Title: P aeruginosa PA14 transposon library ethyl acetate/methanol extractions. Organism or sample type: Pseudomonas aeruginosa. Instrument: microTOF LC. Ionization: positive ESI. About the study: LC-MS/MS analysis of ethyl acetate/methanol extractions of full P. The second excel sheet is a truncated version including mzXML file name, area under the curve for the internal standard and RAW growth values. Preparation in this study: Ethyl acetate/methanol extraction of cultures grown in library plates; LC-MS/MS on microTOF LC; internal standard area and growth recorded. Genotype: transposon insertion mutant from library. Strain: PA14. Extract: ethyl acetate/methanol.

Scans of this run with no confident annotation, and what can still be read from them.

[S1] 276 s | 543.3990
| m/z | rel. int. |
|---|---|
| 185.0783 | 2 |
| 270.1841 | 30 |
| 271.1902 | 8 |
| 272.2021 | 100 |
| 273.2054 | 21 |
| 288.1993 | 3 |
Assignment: Ion formula probably C36H51N2O2+. (p = 0.82)

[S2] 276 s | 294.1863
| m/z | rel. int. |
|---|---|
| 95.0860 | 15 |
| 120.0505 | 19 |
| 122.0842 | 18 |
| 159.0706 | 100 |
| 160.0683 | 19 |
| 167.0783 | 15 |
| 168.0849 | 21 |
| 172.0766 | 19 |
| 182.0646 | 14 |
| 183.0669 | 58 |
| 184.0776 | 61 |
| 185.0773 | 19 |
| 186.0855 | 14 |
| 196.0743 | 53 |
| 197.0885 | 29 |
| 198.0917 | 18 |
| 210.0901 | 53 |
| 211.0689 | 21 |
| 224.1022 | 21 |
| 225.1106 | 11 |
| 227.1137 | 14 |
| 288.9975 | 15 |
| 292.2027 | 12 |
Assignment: Ion formula probably C18H25NNaO+. A better scan would help confirm this. Some main peaks are unassigned, so the spectrum may be mixed.

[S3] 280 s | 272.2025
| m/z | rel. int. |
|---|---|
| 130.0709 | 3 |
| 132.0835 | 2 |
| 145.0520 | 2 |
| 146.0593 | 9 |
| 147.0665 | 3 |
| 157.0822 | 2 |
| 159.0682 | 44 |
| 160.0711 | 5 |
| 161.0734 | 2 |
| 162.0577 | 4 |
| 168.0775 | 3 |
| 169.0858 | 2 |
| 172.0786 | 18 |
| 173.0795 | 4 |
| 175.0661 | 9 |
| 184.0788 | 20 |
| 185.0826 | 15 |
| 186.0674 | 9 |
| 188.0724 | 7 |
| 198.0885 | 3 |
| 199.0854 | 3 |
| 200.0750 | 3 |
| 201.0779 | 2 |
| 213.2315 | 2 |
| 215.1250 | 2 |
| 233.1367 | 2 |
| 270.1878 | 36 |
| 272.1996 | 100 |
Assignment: Ion formula probably C18H26NO+. A better scan would help confirm this.

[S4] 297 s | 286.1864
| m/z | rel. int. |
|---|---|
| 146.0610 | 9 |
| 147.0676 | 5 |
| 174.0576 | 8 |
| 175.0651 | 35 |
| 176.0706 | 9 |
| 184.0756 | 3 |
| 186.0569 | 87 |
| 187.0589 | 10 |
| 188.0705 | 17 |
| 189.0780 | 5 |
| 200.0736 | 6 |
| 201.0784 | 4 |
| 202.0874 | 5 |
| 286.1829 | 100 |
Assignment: Reads as calcium adduct ion (CaC15H29NNa+). (p = 0.79)

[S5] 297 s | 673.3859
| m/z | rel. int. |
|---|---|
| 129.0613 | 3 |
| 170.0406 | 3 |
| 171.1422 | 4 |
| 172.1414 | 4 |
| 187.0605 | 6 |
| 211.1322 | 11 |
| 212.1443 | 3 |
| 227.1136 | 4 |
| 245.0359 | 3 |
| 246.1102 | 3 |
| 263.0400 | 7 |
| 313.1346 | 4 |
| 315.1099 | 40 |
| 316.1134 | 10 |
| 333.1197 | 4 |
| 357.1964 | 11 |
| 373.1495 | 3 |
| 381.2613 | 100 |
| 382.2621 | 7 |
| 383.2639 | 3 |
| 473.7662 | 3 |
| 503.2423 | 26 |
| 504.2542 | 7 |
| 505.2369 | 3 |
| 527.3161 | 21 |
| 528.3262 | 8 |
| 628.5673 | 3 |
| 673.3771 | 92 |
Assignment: Assigned ions: 503.2423 C22H40NaO11+, 315.1099 C14H19O8+. [M+Na]+ of C32H58O13; a weak lead is Rha-Rha-C10-C10, CCCCCCCC(CC(=O)O)OC(=O)CC(CCCCCCC)OC1OC(C)C(O)C(O)C1OC1OC(C)C(O)C(O)C1O or something close to it. (p = 0.64).
Chance of each structure for C32H58O13 [M+Na]+: Rha-Rha-C10-C10, CCCCCCCC(CC(=O)O)OC(=O)CC(CCCCCCC)OC1OC(C)C(O)C(O)C1OC1OC(C)C(O)C(O)C1O, p=0.64; CCCCCCCC(CC(=O)O)OC(=O)CC(CCCCCCC)OC1OC(C)C(O)C(OC2OC(C)C(O)C(O)C2O)C1O, p=0.06; CCCCCCCC(CC(=O)O)OC(=O)CC(CCCCCCC)OC1(OC2OC(C)C(O)C(O)C2O)COC(C)C(O)C1O, p=0.05; CCCCCC(C)C(CC(=O)O)OC(=O)CC(OC1OC(C)C(O)C(O)C1OC1OC(C)C(O)C(O)C1O)C(C)CCCCC, p=0.04; none of these, p=0.21

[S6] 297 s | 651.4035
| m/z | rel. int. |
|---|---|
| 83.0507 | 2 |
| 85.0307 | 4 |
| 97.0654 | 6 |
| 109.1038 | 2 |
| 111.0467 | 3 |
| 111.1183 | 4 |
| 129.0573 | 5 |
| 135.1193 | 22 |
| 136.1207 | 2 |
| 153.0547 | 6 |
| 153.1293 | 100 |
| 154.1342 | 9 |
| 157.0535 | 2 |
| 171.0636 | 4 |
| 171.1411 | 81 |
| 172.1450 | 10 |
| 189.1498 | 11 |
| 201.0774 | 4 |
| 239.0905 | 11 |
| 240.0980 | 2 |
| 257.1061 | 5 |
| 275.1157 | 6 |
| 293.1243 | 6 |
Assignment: The ion is C32H59O13+. Some main peaks are unassigned, so the spectrum may be mixed.

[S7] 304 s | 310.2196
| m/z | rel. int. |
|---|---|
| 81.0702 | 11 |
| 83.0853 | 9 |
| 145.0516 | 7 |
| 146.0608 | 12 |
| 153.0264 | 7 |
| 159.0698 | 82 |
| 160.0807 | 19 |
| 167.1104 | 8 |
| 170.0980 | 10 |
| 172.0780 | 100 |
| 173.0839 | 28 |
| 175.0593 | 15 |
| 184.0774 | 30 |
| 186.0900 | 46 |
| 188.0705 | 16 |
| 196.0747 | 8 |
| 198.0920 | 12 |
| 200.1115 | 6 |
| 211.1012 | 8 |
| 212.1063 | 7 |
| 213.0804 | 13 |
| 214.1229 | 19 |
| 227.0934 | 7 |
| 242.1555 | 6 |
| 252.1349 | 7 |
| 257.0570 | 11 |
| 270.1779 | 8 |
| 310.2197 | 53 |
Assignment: Fragment formulas: 214.1229 C14H16NO+, 186.0900 C12H12NO+, 184.0774 C12H10NO+, 146.0608 C9H8NO+. Ion C21H28NO+, likely [M+H]+ of C21H27NO; structure open. Some main peaks are unassigned, so the spectrum may be mixed.

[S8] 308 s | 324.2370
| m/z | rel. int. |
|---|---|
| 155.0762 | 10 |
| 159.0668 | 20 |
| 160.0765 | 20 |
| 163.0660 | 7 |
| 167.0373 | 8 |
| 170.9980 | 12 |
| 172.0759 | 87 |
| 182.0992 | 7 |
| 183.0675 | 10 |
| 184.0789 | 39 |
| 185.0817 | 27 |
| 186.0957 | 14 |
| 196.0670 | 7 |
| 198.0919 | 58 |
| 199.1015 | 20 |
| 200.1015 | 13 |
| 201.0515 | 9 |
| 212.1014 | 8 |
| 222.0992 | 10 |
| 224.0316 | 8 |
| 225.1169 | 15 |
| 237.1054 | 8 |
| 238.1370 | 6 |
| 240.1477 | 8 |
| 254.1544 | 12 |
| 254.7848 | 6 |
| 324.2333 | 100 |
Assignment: Assigned ions: 198.0919 C13H12NO+, 172.0759 C11H10NO+. Ion formula probably C22H30NO+. (p = 0.75)

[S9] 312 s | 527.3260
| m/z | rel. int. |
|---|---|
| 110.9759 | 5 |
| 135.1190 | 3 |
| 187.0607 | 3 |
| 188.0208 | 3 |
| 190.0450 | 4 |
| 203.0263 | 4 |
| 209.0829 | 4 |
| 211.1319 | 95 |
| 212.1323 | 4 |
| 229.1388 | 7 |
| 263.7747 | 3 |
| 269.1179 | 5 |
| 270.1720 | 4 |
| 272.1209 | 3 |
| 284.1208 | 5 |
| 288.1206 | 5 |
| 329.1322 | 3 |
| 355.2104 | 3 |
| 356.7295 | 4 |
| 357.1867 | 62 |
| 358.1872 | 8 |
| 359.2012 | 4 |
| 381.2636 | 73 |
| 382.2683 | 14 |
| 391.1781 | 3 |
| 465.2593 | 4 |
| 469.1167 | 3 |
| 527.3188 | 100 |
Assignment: Likely Rha-C10-C10, CCCCCCCC(CC(=O)O)OC(=O)CC(CCCCCCC)OC1OC(C)C(O)C(O)C1O or a close isomer (C26H48O9, [M+Na]+). Likely class: Fatty Acyls. (p = 0.78).
Chance of each structure for C26H48O9 [M+Na]+: Rha-C10-C10, CCCCCCCC(CC(=O)O)OC(=O)CC(CCCCCCC)OC1OC(C)C(O)C(O)C1O, p=0.78; none of these, p=0.22

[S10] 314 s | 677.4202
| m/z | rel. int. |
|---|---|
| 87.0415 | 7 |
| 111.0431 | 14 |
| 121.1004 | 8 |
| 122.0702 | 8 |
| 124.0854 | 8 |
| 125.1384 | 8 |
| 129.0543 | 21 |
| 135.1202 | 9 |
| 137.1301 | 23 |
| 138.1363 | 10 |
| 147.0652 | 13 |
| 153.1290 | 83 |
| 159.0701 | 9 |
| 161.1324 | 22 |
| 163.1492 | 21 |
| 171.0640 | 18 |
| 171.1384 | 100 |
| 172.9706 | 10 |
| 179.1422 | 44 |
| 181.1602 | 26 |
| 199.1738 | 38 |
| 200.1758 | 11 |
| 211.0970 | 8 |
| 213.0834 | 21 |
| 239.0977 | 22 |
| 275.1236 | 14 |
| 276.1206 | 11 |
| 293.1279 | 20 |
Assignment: Ion formula probably C34H61O13+. A better scan would help confirm this. (p = 0.82)

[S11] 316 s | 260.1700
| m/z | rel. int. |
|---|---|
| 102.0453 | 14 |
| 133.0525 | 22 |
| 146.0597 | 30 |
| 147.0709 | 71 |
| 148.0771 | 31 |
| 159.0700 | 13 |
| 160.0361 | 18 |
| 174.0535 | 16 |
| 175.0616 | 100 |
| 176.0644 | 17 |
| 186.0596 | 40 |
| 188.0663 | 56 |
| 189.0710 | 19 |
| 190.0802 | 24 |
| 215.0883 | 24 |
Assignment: Reads as calcium adduct ion (CaC15H26N+). A better scan would help confirm this. (p = 0.71)

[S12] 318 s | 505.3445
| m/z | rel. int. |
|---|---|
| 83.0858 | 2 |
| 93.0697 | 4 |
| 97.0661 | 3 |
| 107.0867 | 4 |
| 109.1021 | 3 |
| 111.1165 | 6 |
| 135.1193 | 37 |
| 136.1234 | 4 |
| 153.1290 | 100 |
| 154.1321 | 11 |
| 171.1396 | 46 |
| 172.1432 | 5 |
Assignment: Likely Rha-C10-C10, CCCCCCCC(CC(=O)O)OC(=O)CC(CCCCCCC)OC1OC(C)C(O)C(O)C1O or a close isomer (C26H48O9, [M+H]+). (p = 0.80).
Chance of each structure for C26H48O9 [M+H]+: Rha-C10-C10, CCCCCCCC(CC(=O)O)OC(=O)CC(CCCCCCC)OC1OC(C)C(O)C(O)C1O, p=0.80; none of these, p=0.20

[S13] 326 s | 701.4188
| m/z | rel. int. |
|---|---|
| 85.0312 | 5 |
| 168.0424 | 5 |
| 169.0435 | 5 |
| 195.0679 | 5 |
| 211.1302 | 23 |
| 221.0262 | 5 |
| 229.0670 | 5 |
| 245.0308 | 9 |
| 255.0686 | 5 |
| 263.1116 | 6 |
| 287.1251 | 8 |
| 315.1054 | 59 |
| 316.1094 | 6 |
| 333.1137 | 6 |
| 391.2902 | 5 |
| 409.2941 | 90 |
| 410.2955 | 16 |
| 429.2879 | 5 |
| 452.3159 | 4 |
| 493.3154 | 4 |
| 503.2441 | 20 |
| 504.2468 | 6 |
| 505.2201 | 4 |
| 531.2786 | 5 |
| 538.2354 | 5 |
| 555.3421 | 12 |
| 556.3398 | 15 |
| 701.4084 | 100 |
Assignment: Ion C34H62NaO13+, likely [M+Na]+ of C34H62O13; structure open. (p = 0.92).
Chance of each structure for C34H62O13 [M+Na]+: CCCCCCCCCC(CC(=O)O)OC(=O)CC(CCCCCCC)OC1OC(C)C(O)C(O)C1OC1OC(C)C(O)C(O)C1O, p=0.30; none of these, p=0.70

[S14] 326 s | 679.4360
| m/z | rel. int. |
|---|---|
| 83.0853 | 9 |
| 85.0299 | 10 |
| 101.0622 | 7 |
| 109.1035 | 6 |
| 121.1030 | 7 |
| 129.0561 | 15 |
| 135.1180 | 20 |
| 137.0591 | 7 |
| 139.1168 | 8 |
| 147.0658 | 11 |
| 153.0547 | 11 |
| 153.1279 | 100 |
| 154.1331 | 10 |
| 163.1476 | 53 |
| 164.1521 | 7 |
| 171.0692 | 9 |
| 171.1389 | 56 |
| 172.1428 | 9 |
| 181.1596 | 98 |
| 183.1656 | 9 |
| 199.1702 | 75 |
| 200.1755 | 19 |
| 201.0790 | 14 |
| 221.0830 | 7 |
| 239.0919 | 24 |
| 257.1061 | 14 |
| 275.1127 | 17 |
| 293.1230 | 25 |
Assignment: [M+H]+ of C34H62O13; a weak lead is CCCCCCCCCC(CC(=O)O)OC(=O)CC(CCCCCCC)OC1OC(C)C(O)C(O)C1OC1OC(C)C(O)C(O)C1O or something close to it. (p = 0.52).
Chance of each structure for C34H62O13 [M+H]+: CCCCCCCCCC(CC(=O)O)OC(=O)CC(CCCCCCC)OC1OC(C)C(O)C(O)C1OC1OC(C)C(O)C(O)C1O, p=0.16; CCCCCCCCCC(CC(=O)OC(CCCCCCC)CC(=O)O)OC1OC(C)C(O)C(O)C1OC1OC(C)C(O)C(O)C1O, p=0.14; CCCCCCCCCC(CC(=O)O)OC(=O)CC(CCCCCCC)OC1OC(C)C(O)C(OC2OC(C)C(O)C(O)C2O)C1O, p=0.04; none of these, p=0.66

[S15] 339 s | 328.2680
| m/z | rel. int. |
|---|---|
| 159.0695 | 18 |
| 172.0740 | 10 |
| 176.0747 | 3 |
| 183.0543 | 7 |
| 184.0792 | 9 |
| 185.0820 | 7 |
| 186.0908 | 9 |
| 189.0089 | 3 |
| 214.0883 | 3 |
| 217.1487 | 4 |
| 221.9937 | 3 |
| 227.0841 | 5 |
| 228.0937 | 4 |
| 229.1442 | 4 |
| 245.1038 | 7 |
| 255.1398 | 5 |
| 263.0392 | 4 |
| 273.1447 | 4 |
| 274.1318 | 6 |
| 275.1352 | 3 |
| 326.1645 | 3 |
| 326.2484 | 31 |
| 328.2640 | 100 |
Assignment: Ion formula probably C22H34NO+. A better scan would help confirm this.

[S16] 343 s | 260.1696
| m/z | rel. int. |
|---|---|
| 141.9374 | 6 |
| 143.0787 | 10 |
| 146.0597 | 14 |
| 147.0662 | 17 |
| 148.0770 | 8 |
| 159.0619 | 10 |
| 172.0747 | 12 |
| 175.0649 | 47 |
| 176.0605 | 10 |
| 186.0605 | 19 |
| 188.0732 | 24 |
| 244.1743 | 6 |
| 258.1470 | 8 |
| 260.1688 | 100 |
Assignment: Reads as calcium adduct ion (CaC15H26N+). A better scan would help confirm this. (p = 0.67)

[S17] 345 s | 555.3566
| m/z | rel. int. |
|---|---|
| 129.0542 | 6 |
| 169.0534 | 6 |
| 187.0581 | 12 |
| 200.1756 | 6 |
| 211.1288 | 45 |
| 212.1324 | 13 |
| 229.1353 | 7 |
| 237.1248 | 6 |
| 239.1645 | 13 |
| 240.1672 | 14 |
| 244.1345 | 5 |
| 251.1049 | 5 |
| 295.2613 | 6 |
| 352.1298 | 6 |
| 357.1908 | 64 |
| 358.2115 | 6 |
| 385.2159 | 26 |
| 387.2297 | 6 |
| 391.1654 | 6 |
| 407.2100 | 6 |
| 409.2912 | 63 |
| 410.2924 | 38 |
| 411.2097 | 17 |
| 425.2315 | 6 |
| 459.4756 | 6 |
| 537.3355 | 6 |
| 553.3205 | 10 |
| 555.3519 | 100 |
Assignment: Main product ions: 537.3355 C28H50NaO8+, 385.2159 C18H34NaO7+, 211.1288 C10H20NaO3+, 129.0542 C6H9O3+. [M+Na]+ of C28H52O9; a weak lead is CCCCCCCCCC(CC(=O)O)OC(=O)CC(CCCCCCC)OC1OC(C)C(O)C(O)C1O or something close to it. (p = 0.51).
Chance of each structure for C28H52O9 [M+Na]+: CCCCCCCCCC(CC(=O)O)OC(=O)CC(CCCCCCC)OC1OC(C)C(O)C(O)C1O, p=0.41; CCCCCCCCCC(CC(=O)OC(CCCCCCC)CC(=O)O)OC1OC(C)C(O)C(O)C1O, p=0.14; none of these, p=0.45

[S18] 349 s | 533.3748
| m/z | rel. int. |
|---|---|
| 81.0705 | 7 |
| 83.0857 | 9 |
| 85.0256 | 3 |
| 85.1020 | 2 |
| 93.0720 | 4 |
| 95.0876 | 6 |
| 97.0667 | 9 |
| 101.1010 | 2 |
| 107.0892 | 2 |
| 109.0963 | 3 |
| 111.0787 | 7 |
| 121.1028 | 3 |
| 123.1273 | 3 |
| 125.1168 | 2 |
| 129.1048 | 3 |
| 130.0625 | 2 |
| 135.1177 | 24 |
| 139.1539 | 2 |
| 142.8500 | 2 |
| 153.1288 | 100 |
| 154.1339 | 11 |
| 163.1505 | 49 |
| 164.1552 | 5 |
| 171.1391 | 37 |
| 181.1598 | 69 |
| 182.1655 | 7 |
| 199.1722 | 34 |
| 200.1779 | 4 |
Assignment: [M+H]+ of C28H52O9; a weak lead is CCCCCCCCCC(CC(=O)OC(CCCCCCC)CC(=O)O)OC1OC(C)C(O)C(O)C1O or something close to it. (p = 0.52).
Chance of each structure for C28H52O9 [M+H]+: CCCCCCCCCC(CC(=O)OC(CCCCCCC)CC(=O)O)OC1OC(C)C(O)C(O)C1O, p=0.26; CCCCCCCCCC(CC(=O)O)OC(=O)CC(CCCCCCC)OC1OC(C)C(O)C(O)C1O, p=0.18; none of these, p=0.56

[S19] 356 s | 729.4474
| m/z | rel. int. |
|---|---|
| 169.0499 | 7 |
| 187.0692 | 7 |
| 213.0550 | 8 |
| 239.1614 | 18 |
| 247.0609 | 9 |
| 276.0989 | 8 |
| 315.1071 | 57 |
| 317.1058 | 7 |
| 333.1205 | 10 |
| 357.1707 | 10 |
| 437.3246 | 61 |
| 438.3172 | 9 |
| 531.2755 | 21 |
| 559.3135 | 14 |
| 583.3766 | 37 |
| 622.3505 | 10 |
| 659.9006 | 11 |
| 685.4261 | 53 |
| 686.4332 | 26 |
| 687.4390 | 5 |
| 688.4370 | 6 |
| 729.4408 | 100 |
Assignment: Ion C36H66NaO13+, likely [M+Na]+ of C36H66O13; structure open. A better scan would help confirm this. (p = 0.75).
Chance of each structure for C36H66O13 [M+Na]+: CCCCCCCCCCCC(CC(=O)OC(CCCCCCC)CC(=O)O)OC1OC(C)C(O)C(O)C1OC1OC(C)C(O)C(O)C1O (in silico), p=0.14; none of these, p=0.86
